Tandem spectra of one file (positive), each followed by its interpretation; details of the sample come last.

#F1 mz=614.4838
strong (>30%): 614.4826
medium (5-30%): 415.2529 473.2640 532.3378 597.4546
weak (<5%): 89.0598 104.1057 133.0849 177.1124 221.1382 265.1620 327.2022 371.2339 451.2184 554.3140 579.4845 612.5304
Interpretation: Likely formula C31H64O10 ([M+NH4]+, ion C31H68NO10+). RT = 122 s.
Assigned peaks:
  m/z 89.0598 C4H9O2+
  m/z 133.0849 C6H13O3+
  m/z 177.1124 C8H17O4+
  m/z 221.1382 C10H21O5+
  m/z 415.2529 C18H39O10+ (C13H29N lost)
  m/z 597.4546 C31H65O10+ (NH3 lost)
  m/z 614.4826 C31H68NO10+ (precursor)
Chance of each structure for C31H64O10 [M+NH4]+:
  CCCCCCCCCCCCCOCCOCCOCCOCCOCCOCCOCCOCCOCCO: 0.17
  CC(C)CCCCCCCCCCOCCOCCOCCOCCOCCOCCOCCOCCOCCO: 0.07
  CCCCCCCCCCCC(C)OCCOCCOCCOCCOCCOCCOCCOCCOCCO (in silico): 0.06
  something else: 0.70

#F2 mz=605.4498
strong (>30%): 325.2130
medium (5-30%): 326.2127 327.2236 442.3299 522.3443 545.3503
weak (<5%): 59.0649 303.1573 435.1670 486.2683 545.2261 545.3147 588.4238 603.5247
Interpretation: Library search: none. Formula candidates: C35H61N2O6+ 0.18. RT = 117 s

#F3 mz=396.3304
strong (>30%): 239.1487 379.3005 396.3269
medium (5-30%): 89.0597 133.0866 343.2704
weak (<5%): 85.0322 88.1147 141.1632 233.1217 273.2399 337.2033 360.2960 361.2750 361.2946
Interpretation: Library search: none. Formula: undetermined. Small ions: 133.0866 C6H13O3+, 89.0597 C4H9O2+. RT = 70 s

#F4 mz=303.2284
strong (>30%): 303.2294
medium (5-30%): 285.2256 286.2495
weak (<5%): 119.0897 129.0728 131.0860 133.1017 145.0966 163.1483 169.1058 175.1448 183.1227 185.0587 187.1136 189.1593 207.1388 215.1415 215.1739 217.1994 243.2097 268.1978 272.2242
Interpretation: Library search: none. Formula: undetermined. Small ions: 163.1483 C12H19+, 145.0966 C6H13N2O2+. RT = 116 s

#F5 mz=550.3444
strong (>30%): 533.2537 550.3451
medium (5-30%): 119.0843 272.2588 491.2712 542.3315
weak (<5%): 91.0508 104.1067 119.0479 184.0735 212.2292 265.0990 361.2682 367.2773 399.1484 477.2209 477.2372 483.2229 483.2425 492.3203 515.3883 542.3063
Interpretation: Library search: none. Formula: undetermined. Neutral losses: C3H9N to 491.2712. Small ions: 104.1067 C5H14NO+. RT = 79 s

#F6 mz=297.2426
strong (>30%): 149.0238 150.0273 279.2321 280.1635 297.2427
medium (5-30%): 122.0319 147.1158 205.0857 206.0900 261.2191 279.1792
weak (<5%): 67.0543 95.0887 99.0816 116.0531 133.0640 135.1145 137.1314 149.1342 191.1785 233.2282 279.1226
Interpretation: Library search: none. Formula: undetermined. Neutral losses: H2O to 279.2321. RT = 50 s

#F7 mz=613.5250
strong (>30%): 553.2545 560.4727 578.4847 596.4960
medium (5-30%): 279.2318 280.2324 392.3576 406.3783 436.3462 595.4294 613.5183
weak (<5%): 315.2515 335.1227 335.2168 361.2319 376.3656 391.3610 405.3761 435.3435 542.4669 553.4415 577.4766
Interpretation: Best ion formula, uncertain: C36H70NO6+. What was isolated is the M+1 isotope of that ion. RT = 135 s

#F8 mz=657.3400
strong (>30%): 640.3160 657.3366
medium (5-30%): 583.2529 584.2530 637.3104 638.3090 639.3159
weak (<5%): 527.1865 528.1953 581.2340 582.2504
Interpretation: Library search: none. Formula: undetermined. RT = 164 s

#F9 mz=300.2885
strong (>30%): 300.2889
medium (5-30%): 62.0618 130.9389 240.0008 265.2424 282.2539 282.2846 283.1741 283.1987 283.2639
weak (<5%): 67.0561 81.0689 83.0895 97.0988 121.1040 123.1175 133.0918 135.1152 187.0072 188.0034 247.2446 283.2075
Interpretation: Best ion formula, uncertain: C18H38NO2+. RT = 144 s

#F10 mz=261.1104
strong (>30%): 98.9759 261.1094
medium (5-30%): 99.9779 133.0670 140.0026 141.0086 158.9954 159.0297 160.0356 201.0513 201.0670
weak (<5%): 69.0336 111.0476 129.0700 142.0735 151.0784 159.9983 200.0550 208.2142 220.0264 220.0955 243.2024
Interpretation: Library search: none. Formula: undetermined. Small ions: 129.0700 C10H9+, 69.0336 C4H5O+. RT = 63 s

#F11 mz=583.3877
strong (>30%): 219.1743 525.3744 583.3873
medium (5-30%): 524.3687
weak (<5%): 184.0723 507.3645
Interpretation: Best ion formula, uncertain: C33H51N4O5+. RT = 152 s.
Assigned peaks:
  m/z 184.0723 C7H10N3O3+
  m/z 219.1743 C15H23O+
  m/z 583.3873 C33H51N4O5+ (precursor)
Chance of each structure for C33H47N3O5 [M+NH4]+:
  CC(C)(C)c1cc(Cn2c(=O)[nH]c(=O)n(Cc3cc(C(C)(C)C)c(O)c(C(C)(C)C)c3)c2=O)cc(C(C)(C)C)c1O: 0.46
  something else: 0.54

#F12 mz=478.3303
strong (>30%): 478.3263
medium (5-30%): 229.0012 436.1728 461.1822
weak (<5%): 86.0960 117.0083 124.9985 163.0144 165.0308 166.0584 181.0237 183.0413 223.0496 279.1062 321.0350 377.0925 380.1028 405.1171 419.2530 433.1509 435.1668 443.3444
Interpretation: Best ion formula, uncertain: C24H49NO6P+. This ion alone may not settle the call. RT = 103 s

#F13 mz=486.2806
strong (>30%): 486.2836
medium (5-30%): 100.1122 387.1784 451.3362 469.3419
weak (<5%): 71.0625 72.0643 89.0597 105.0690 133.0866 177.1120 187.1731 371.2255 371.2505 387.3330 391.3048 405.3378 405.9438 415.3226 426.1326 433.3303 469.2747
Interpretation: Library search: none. Formula: undetermined. Small ions: 133.0866 C6H13O3+, 105.0690 C8H9+, 100.1122 C6H14N+, 89.0597 C4H9O2+. RT = 33 s

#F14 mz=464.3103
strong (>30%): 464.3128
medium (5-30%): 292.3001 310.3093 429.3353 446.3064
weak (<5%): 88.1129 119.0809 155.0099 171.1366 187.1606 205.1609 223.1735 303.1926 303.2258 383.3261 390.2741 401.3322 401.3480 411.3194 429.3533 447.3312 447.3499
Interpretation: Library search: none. Formula: undetermined. Small ions: 119.0809 C4H11N2O2+, 88.1129 C5H14N+. RT = 136 s

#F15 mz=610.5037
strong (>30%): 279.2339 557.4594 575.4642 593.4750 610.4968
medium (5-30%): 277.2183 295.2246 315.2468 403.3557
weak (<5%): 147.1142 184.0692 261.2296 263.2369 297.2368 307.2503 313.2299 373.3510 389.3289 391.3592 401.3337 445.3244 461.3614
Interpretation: Best ion formula, uncertain: C36H68NO6+. This ion alone may not settle the call. RT = 143 s.
Assigned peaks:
  m/z 403.3557 C27H47O2+
  m/z 575.4642 C36H63O5+ (H2O + NH3 lost)
  m/z 593.4750 C36H65O6+ (NH3 lost)
  m/z 610.4968 C36H68NO6+ (precursor)

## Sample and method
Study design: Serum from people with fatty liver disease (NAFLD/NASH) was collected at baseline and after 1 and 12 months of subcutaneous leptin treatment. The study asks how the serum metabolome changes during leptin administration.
This injection: method: positive mode QTOF; run type: pooled QC
Dataset: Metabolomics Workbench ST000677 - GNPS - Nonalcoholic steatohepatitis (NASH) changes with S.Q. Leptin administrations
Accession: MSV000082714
